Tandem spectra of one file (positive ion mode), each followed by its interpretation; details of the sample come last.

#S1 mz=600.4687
583.4417  5 <C30H63O10+>
301.2737  4
257.2476  6 <C16H33O2+>
177.1122  14 <C8H17O4+>
133.0859  52
117.0910  8 <C6H13O2+>
111.1168  3
97.1012  4 <C7H13+>
89.0598  100 <C4H9O2+>
87.0442  7 <C4H7O2+>
85.1013  16 <C6H13+>
ID: [M+NH4]+ of C30H62O10; a weak lead is CCCCCCCCCCOCC(C)OCC(C)OCCOCCOCCOCCOCCOCCOCCO or something close to it. Class: Organooxygen compounds. Retention 9.5 min.
Candidates for C30H62O10 [M+NH4]+, with the chance of each: CCCCCCCCCCOCC(C)OCC(C)OCCOCCOCCOCCOCCOCCOCCO, p=50%; Polidocanol, CCCCCCCCCCCCOCCOCCOCCOCCOCCOCCOCCOCCOCCO, p=3%; not listed, p=47%

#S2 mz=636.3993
556.4421  14
539.4156  32 <C28H59O9+>
401.2173  7
371.2279  7 <C16H35O9+>
329.1597  4 <C16H25O7+>
301.2739  6 <C18H37O3+>
257.2476  11 <C16H33O2+>
221.1385  4
201.1122  34 <C10H17O4+>
183.1016  8 <C10H15O3+>
177.1122  16 <C8H17O4+>
147.0652  5 <C6H11O4+>
133.0860  56
129.0547  18 <C6H9O3+>
117.0910  7 <C6H13O2+>
111.1169  3
111.0441  20 <C6H7O2+>
101.0598  8 <C5H9O2+>
97.1012  4 <C7H13+>
89.0598  100 <C4H9O2+>
87.0442  5 <C4H7O2+>
85.1013  15 <C6H13+>
ID: [M+NH4]+ of C28H58O12S; a weak lead is CCCCCCCCCCCCOCCOCCOCCOCCOCCOCCOCCOCCOS(=O)(=O)O or something close to it. Class: Organic sulfuric acids and derivatives. Retention 9.5 min.
Candidates for C28H58O12S [M+NH4]+, with the chance of each: CCCCCCCCCCCCOCCOCCOCCOCCOCCOCCOCCOCCOS(=O)(=O)O, p=70%; not listed, p=30%

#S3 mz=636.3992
556.4421  12
539.4155  31 <C28H59O9+>
371.2279  7 <C16H35O9+>
301.2739  7 <C18H37O3+>
257.2477  11 <C16H33O2+>
221.1385  4 <C10H21O5+>
201.1122  10 <C10H17O4+>
177.1122  17 <C8H17O4+>
133.0860  57
129.0547  5 <C6H9O3+>
117.0911  7 <C6H13O2+>
111.1169  3
111.0441  6 <C6H7O2+>
97.1013  4 <C7H13+>
89.0598  100 <C4H9O2+>
87.0442  5 <C4H7O2+>
85.1013  16 <C6H13+>
ID: [M+NH4]+ of C28H58O12S; probably CCCCCCCCCCCCOCCOCCOCCOCCOCCOCCOCCOCCOS(=O)(=O)O or a near isomer. Class: Organic sulfuric acids and derivatives. Retention 9.6 min.
Candidates for C28H58O12S [M+NH4]+, with the chance of each: CCCCCCCCCCCCOCCOCCOCCOCCOCCOCCOCCOCCOS(=O)(=O)O, p=72%; not listed, p=28%

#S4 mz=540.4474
540.4475  33 <C28H62NO8+ (precursor)>
495.3896  28 <C26H55O8+>
327.2014  13 <C14H31O8+>
301.2737  7
291.1964  4 <C18H27O3+>
257.2477  10 <C16H33O2+>
239.1490  3
221.1382  4
213.2210  4
201.1119  3
177.1123  19
147.0654  4
133.0860  70
129.0546  5 <C6H9O3+>
117.0911  7 <C6H13O2+>
111.1167  3
111.0442  4
99.0442  5 <C5H7O2+>
97.1013  4 <C7H13+>
89.0598  100
87.0442  6 <C4H7O2+>
85.1013  16 <C6H13+>
ID: [M+NH4]+ of C28H58O8; a weak lead is CCCCCCCCCCCCCCOCCOCCOCCOCCOCCOCCOCCO or something close to it. Class: Organooxygen compounds. Retention 9.5 min.
Candidates for C28H58O8 [M+NH4]+, with the chance of each: CCCCCCCCCCCCCCOCCOCCOCCOCCOCCOCCOCCO, p=32%; not listed, p=68%

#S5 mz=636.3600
556.4423  14
539.4156  31
401.2173  4 <C20H33O8+>
371.2279  7 <C16H35O9+>
301.2739  6 <C18H37O3+>
257.2476  10 <C16H33O2+>
221.1385  4 <C10H21O5+>
201.1122  22 <C10H17O4+>
183.1016  6 <C10H15O3+>
177.1122  17 <C8H17O4+>
147.0652  4
133.0860  55
129.0547  11 <C6H9O3+>
117.0910  7 <C6H13O2+>
111.1169  3
111.0441  13 <C6H7O2+>
101.0598  5 <C5H9O2+>
97.1013  4 <C7H13+>
89.0598  100 <C4H9O2+>
87.0442  5 <C4H7O2+>
85.1013  16 <C6H13+>
ID: Ion C30H54NO13+, likely [M+NH4]+ of C30H50O13; structure open. A better scan would help confirm this. Retention 9.5 min.
Candidates for C30H50O13 [M+NH4]+, with the chance of each: O=C(O)CCCCC(=O)OCCCCOC(=O)CCCCC(=O)OCCCCOC(=O)CCCCC(=O)OCCCCO (in silico), p=15%; not listed, p=85%

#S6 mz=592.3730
512.4163  10
495.3897  46 <C26H55O8+>
327.2014  12 <C14H31O8+>
301.2741  9 <C18H37O3+>
283.1753  3
257.2477  10 <C16H33O2+>
221.1385  4
201.1123  6 <C10H17O4+>
177.1123  18 <C8H17O4+>
133.0860  58
129.0546  4 <C6H9O3+>
117.0911  6 <C6H13O2+>
111.1170  3
111.0441  4
97.1013  5 <C7H13+>
89.0598  100 <C4H9O2+>
87.0442  4
85.1014  18 <C6H13+>
83.0858  3
ID: [M+NH4]+ of C26H54O11S; a weak lead is CCCCCCCCCCCCOCCOCCOCCOCCOCCOCCOCCOS(=O)(=O)O or something close to it. Class: Organic sulfuric acids and derivatives. Retention 9.6 min.
Candidates for C26H54O11S [M+NH4]+, with the chance of each: CCCCCCCCCCCCOCCOCCOCCOCCOCCOCCOCCOS(=O)(=O)O, p=57%; not listed, p=43%

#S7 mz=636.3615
556.4423  14
539.4157  31
371.2279  7 <C16H35O9+>
301.2739  7 <C18H37O3+>
257.2477  11 <C16H33O2+>
221.1385  4 <C10H21O5+>
201.1122  9 <C10H17O4+>
177.1123  17 <C8H17O4+>
133.0860  59
129.0547  5 <C6H9O3+>
117.0910  7 <C6H13O2+>
111.0441  6 <C6H7O2+>
97.1013  4 <C7H13+>
89.0598  100 <C4H9O2+>
87.0442  5 <C4H7O2+>
85.1013  16 <C6H13+>
ID: Ion C30H54NO13+, likely [M+NH4]+ of C30H50O13; structure open. A better scan would help confirm this. Retention 9.5 min.
Candidates for C30H50O13 [M+NH4]+, with the chance of each: O=C(O)CCCCC(=O)OCCCCOC(=O)CCCCC(=O)OCCCCOC(=O)CCCCC(=O)OCCCCO (in silico), p=15%; not listed, p=85%

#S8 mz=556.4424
539.4157  7 <C28H59O9+>
371.2279  4
301.2739  4
257.2477  7 <C16H33O2+>
177.1123  16 <C8H17O4+>
133.0860  52
117.0911  7 <C6H13O2+>
97.1013  4 <C7H13+>
89.0598  100 <C4H9O2+>
87.0442  5 <C4H7O2+>
85.1014  17 <C6H13+>
ID: [M+NH4]+ of C28H58O9; a weak lead is Octaethylene glycol monododecyl ether, CCCCCCCCCCCCOCCOCCOCCOCCOCCOCCOCCOCCO or something close to it. Class: Organooxygen compounds. Retention 9.5 min.
Candidates for C28H58O9 [M+NH4]+, with the chance of each: Octaethylene glycol monododecyl ether, CCCCCCCCCCCCOCCOCCOCCOCCOCCOCCOCCOCCO, p=58%; not listed, p=42%

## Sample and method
Source given for the study: environmental samples
Acquired on: Q Exactive
Preparation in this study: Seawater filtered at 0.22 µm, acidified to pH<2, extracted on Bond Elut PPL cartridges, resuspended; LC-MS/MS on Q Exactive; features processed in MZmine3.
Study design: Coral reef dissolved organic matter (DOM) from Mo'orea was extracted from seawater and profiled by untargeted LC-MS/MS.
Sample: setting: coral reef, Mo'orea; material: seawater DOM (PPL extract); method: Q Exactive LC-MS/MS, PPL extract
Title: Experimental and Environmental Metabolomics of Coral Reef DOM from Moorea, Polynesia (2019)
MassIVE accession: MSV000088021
